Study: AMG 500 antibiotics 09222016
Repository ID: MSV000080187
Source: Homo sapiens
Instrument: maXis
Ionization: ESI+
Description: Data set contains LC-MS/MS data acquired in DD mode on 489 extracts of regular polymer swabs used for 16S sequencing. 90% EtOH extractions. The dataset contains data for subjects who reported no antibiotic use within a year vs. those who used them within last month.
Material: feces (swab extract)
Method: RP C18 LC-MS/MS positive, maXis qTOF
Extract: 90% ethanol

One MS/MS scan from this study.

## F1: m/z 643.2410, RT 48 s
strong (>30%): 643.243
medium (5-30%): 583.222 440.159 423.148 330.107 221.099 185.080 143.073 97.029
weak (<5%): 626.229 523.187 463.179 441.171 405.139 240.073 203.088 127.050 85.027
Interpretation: Fragments with one fitting formula: 127.050 C5H7N2O2+.
